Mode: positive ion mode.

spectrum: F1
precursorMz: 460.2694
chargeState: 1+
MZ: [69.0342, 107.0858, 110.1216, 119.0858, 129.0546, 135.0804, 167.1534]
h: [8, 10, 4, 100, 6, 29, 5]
The ion is C26H38NO6+. This scan alone may not settle the call. (p = 0.93). RT 321 s.
Peak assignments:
- 69.0342 C4H5O+
- 107.0858 C8H11+
- 119.0858 C9H11+
- 129.0546 C6H9O3+
- 135.0804 C9H11O+

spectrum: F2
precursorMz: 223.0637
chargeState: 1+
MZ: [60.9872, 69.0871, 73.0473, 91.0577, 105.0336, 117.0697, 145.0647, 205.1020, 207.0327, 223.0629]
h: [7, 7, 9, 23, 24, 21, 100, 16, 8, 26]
Reads as metal adduct ion. This scan alone may not settle the call. (p = 0.82). RT 322 s.

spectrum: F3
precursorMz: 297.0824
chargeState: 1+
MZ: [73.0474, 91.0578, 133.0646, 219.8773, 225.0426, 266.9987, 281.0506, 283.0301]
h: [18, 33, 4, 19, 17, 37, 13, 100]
Reads as iron adduct ion (FeC10H25O4S+). (p = 0.68). RT 324 s.

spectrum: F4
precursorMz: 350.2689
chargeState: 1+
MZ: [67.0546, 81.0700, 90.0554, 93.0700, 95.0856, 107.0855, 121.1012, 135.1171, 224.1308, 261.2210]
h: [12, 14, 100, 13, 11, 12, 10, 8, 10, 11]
A weak lead: FA 18:3 amide of alanine, C21H35NO3, [M+H]+. (p = 0.74). RT 324 s.
Peak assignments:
- 67.0546 C5H7+
- 81.0700 C6H9+
- 90.0554 C3H8NO2+
- 93.0700 C7H9+
- 95.0856 C7H11+
- 107.0855 C8H11+
- 121.1012 C9H13+
- 135.1171 C10H15+
- 261.2210 C18H29O+

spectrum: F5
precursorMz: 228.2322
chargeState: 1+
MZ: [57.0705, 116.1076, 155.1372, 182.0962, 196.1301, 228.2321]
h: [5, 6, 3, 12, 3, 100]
Ion C14H30NO+, likely [M+H]+ of C14H29NO; structure open. RT 326 s.

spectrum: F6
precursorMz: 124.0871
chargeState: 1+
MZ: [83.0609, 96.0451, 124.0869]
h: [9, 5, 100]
Best ion formula, uncertain: C6H10N3+. This scan alone may not settle the call. (p = 0.88). RT 330 s.
Peak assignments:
- 83.0609 C4H7N2+
- 124.0869 C6H10N3+ precursor

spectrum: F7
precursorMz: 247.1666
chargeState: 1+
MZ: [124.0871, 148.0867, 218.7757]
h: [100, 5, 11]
Best ion formula, uncertain: C12H19N6+. (p = 0.74). RT 331 s.
Peak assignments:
- 124.0871 C6H10N3+
- 148.0867 C8H10N3+

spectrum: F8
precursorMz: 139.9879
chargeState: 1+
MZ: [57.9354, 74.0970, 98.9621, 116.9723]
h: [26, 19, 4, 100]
Reads as inorganic or metal-containing ion. This scan alone may not settle the call. (p = 0.78). RT 333 s.

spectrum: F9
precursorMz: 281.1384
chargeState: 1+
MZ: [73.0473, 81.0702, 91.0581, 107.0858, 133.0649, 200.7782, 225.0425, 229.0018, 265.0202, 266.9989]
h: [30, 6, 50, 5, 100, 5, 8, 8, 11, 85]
The ion is C15H21O5+. This scan alone may not settle the call. Some main peaks are unassigned, so the spectrum may be mixed. RT 333 s.

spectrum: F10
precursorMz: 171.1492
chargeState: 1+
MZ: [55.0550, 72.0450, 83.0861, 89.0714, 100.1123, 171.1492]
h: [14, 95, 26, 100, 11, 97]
Ion C9H19N2O+, likely [M+H]+ of C9H18N2O; structure open. (p = 0.90). RT 333 s.
Candidates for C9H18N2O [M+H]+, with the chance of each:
- 3-Cyclohexyl-1,1-dimethylurea, CN(C)C(=O)NC1CCCCC1 (28%)
- other (72%)
Peak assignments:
- 55.0550 C4H7+
- 72.0450 C3H6NO+
- 83.0861 C6H11+
- 89.0714 C3H9N2O+
- 100.1123 C6H14N+
- 171.1492 C9H19N2O+ precursor

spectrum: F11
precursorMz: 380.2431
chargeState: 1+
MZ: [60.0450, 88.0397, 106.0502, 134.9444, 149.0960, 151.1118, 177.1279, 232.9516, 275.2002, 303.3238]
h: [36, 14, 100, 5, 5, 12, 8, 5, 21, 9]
Ion C21H34NO5+, likely [M+H]+ of C21H33NO5; structure open. (p = 0.88). RT 335 s.
Peak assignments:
- 60.0450 C2H6NO+
- 88.0397 C3H6NO2+
- 106.0502 C3H8NO3+
- 149.0960 C10H13O+
- 151.1118 C10H15O+
- 177.1279 C12H17O+
- 275.2002 C18H27O2+

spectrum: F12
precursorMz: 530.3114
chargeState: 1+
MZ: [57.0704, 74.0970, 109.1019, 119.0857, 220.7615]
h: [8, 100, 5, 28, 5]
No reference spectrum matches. Tentative formulas, best first: C30H44NO7+ (80% of fragment height). Assuming C30H44NO7+: assigned ions: 119.0857 C9H11+, 109.1019 C8H13+, 74.0970 C4H12N+, 57.0704 C4H9+. RT 336 s.

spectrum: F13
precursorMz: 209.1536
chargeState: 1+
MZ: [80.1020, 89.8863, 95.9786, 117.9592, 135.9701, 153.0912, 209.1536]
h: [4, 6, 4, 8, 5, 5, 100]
Best ion formula, uncertain: C13H21O2+. This scan alone may not settle the call. RT 338 s.

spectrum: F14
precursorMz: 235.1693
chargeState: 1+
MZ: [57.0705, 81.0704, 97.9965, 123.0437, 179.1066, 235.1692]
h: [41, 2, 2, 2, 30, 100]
[M+H]+ of C15H22O2, probably 3,5-Ditert-butyl-4-hydroxybenzaldehyde, CC(C)(C)c1cc(C=O)cc(C(C)(C)C)c1O. (p = 0.88). RT 339 s.
Candidates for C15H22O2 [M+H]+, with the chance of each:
- 3,5-Ditert-butyl-4-hydroxybenzaldehyde, CC(C)(C)c1cc(C=O)cc(C(C)(C)C)c1O (88%)
- 3,5-Di-tert-butylsalicylaldehyde, CC(C)(C)c1cc(C=O)c(O)c(C(C)(C)C)c1 (6%)
- other (6%)
Peak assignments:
- 57.0705 C4H9+
- 81.0704 C6H9+
- 123.0437 C7H7O2+
- 179.1066 C11H15O2+
- 235.1692 C15H23O2+ precursor

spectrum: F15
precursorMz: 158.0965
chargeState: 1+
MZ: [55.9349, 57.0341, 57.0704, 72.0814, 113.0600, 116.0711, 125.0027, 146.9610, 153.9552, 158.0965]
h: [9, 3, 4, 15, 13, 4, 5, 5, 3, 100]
Best ion formula, uncertain: C11H12N+. May be an in-source fragment. RT 341 s.

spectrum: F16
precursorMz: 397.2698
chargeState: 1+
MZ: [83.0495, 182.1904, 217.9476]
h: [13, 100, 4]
Best ion formula, uncertain: C21H37N2O5+. This scan alone may not settle the call. (p = 0.72). RT 341 s.
Peak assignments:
- 83.0495 C5H7O+
- 182.1904 C12H24N+

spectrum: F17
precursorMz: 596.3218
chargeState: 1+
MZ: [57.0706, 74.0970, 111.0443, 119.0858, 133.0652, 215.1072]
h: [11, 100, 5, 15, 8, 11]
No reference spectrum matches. Tentative formulas, best first: C34H46NO8+ (72% of fragment height). Top candidate: [M+H]+ of C34H45NO8. Assuming C34H46NO8+: peaks explained: 215.1072 C14H15O2+, 133.0652 C9H9O+, 119.0858 C9H11+, 111.0443 C6H7O2+, 74.0970 C4H12N+, 57.0706 C4H9+. RT 345 s.

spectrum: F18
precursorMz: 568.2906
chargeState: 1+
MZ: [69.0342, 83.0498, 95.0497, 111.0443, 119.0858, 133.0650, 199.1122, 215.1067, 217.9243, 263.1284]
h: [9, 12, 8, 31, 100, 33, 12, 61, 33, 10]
Best ion formula, uncertain: C32H42NO8+. (p = 0.51). RT 346 s.
Peak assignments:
- 69.0342 C4H5O+
- 83.0498 C5H7O+
- 95.0497 C6H7O+
- 111.0443 C6H7O2+
- 119.0858 C9H11+
- 133.0650 C9H9O+
- 199.1122 C14H15O+
- 215.1067 C14H15O2+
- 263.1284 C15H19O4+

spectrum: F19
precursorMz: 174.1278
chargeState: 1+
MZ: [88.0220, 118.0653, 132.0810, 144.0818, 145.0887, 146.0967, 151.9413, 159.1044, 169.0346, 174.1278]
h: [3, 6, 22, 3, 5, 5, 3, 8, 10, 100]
[M+H]+ of C12H15N; best candidate, uncertain: 2,2,4-Trimethyl-1,2-dihydroquinoline, CC1=CC(C)(C)Nc2ccccc21. Class: Quinolines and derivatives. (p = 0.64). RT 346 s.
Candidates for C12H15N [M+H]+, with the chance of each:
- 2,2,4-Trimethyl-1,2-dihydroquinoline, CC1=CC(C)(C)Nc2ccccc21 (64%)
- other (36%)
Peak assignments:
- 118.0653 C8H8N+
- 132.0810 C9H10N+
- 144.0818 C10H10N+
- 145.0887 C10H11N+•
- 146.0967 C10H12N+
- 159.1044 C11H13N+•
- 174.1278 C12H16N+ precursor

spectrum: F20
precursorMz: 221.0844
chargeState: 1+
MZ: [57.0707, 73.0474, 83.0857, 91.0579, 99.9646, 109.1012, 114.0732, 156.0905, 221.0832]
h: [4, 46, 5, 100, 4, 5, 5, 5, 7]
Reads as metal adduct ion. This scan alone may not settle the call. (p = 0.95). RT 348 s.

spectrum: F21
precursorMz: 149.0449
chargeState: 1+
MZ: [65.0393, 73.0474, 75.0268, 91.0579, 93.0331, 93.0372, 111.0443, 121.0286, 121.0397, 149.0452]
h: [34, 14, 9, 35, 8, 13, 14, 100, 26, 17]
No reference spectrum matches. No formula scored well. Low-mass fragments fit 111.0443 C6H7O2+. RT 349 s.

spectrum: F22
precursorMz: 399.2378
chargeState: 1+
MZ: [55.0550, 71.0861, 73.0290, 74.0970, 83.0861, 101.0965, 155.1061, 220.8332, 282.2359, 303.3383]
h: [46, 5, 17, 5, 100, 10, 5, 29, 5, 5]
Ion C21H35O7+, likely [M+H]+ of C21H34O7; structure open. (p = 0.74). RT 349 s.
Peak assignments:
- 55.0550 C4H7+
- 71.0861 C5H11+
- 73.0290 C3H5O2+
- 83.0861 C6H11+
- 101.0965 C6H13O+
- 155.1061 C9H15O2+

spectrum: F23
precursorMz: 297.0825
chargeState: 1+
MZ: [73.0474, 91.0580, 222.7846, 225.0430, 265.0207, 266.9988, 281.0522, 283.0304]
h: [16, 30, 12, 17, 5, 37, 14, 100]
Reads as iron adduct ion (FeC10H25O4S+). (p = 0.68). RT 350 s.

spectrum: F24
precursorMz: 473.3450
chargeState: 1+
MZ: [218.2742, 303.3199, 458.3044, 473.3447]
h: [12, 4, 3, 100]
Best ion formula, uncertain: C24H50NaO7+. This ion alone may not settle the call. RT 352 s.

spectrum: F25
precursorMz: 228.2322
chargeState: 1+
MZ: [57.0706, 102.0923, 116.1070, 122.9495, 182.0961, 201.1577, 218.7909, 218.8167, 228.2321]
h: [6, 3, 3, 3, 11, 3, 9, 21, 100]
The ion is C14H30NO+. This scan alone may not settle the call. RT 353 s.

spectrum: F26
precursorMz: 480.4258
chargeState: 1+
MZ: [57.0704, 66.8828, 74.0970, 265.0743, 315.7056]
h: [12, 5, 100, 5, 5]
Best ion formula, uncertain: C26H58NO6+. Class: Organooxygen compounds. This scan alone may not settle the call. (p = 0.85). RT 353 s.
Peak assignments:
- 57.0704 C4H9+

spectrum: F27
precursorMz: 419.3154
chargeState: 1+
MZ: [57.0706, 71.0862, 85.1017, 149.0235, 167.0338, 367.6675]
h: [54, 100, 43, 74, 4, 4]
Ion C26H43O4+, likely [M+H]+ of C26H42O4; structure open. Class: Benzene and substituted derivatives. (p = 0.98). RT 355 s.
Candidates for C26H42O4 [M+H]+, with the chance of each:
- Diisononyl phthalate, CC(C)CCCCCCOC(=O)c1ccccc1C(=O)OCCCCCCC(C)C (30%)
- Bis(3,5,5-trimethylhexyl) phthalate, CC(CCOC(=O)c1ccccc1C(=O)OCCC(C)CC(C)(C)C)CC(C)(C)C (5%)
- bis(2,4-dimethylheptyl) benzene-1,2-dicarboxylate, CCCC(C)CC(C)COC(=O)c1ccccc1C(=O)OCC(C)CC(C)CCC (3%)
- other (62%)
Peak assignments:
- 57.0706 C4H9+
- 71.0862 C5H11+
- 85.1017 C6H13+
- 149.0235 C8H5O3+
- 167.0338 C8H7O4+

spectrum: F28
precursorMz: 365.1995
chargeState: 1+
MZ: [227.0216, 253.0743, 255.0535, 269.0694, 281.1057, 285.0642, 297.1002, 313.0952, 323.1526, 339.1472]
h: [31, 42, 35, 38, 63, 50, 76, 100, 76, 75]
Reads as iron adduct ion (FeC16H37O5+). (p = 0.78). RT 356 s.

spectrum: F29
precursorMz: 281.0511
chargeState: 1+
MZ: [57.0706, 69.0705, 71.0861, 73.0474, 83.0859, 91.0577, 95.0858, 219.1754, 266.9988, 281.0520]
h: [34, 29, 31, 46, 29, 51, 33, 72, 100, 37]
Reads as siloxane background ion. This scan alone may not settle the call. (p = 0.93). RT 357 s.

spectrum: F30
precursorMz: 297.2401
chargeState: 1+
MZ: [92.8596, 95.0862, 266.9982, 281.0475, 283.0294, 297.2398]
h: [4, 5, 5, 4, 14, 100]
Reads as siloxane background ion. This scan alone may not settle the call. (p = 0.93). RT 357 s.

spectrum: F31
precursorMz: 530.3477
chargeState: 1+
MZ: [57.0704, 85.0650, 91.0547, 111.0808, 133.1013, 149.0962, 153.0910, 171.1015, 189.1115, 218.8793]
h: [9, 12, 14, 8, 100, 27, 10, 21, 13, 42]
Ion C31H48NO6+, likely [M+NH4]+ of C31H44O6; structure open. Class: Benzene and substituted derivatives. (p = 0.86). RT 361 s.
Peak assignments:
- 57.0704 C4H9+
- 85.0650 C5H9O+
- 91.0547 C7H7+
- 111.0808 C7H11O+
- 133.1013 C10H13+
- 149.0962 C10H13O+
- 153.0910 C9H13O2+
- 171.1015 C9H15O3+

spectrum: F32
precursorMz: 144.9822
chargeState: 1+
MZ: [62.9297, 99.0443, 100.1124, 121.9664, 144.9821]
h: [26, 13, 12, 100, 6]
Reads as inorganic or metal-containing ion. (p = 0.80). RT 363 s.

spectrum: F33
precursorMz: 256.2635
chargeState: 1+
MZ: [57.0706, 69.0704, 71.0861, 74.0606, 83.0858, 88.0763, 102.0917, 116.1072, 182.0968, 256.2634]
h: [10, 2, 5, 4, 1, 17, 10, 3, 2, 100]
[M+H]+ of C16H33NO; probably Palmitamide, CCCCCCCCCCCCCCCC(N)=O or a near isomer. Class: Fatty Acyls. (p = 0.88). RT 364 s.
Candidates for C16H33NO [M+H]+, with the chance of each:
- Palmitamide, CCCCCCCCCCCCCCCC(N)=O (88%)
- other (12%)
Peak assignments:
- 57.0706 C4H9+
- 69.0704 C5H9+
- 71.0861 C5H11+
- 74.0606 C3H8NO+
- 83.0858 C6H11+
- 88.0763 C4H10NO+
- 102.0917 C5H12NO+
- 116.1072 C6H14NO+
- 256.2634 C16H34NO+ precursor

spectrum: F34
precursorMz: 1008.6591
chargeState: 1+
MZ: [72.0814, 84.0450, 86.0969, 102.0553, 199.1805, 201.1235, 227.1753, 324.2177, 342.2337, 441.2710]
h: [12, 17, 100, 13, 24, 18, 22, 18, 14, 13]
Ion C51H90N7O13+, likely [M+H]+ of C51H89N7O13; structure open. Class: Peptidomimetics. (p = 0.99). RT 366 s.
Candidates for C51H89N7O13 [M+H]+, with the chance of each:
- Surfactin A, CC(C)CCCCCCCC1CC(=O)NC(CCC(=O)O)C(=O)NC(CC(C)C)C(=O)NC(CC(C)C)C(=O)NC(C(C)C)C(=O)NC(CC(=O)O)C(=O)NC(CC(C)C)C(=O)NC(CC(C)C)C(=O)O1 (30%)
- CCC(C)CCCCCCC1CC(=O)NC(CCC(=O)O)C(=O)NC(CC(C)C)C(=O)NC(CC(C)C)C(=O)NC(C(C)C)C(=O)NC(CC(=O)O)C(=O)NC(CC(C)C)C(=O)NC(C(C)CC)C(=O)O1 (16%)
- CCC(C)CCCCCCC1CC(=O)NC(CCC(=O)O)C(=O)NC(CC(C)C)C(=O)NC(CC(C)C)C(=O)NC(C(C)C)C(=O)NC(CC(=O)O)C(=O)NC(CC(C)C)C(=O)NC(CC(C)C)C(=O)O1 (16%)
- CCC(C)C1NC(=O)C(CC(C)C)NC(=O)C(CC(=O)O)NC(=O)C(C(C)C)NC(=O)C(CC(C)C)NC(=O)C(CC(C)C)NC(=O)C(CCC(=O)O)NC(=O)CC(CCCCCCCC(C)C)OC1=O (13%)
- other (25%)
Peak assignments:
- 72.0814 C4H10N+
- 84.0450 C4H6NO+
- 86.0969 C5H12N+
- 102.0553 C4H8NO2+
- 199.1805 C11H23N2O+
- 201.1235 C9H17N2O3+
- 227.1753 C12H23N2O2+
- 324.2177 C18H30NO4+

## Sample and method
Listed for the study as a whole: Botrytis cinerea, Bacillus subtilis
MS platform: Q Exactive HF
Method: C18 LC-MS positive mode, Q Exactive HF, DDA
Study: Botrytis-Bacillus - Interaction
Accession: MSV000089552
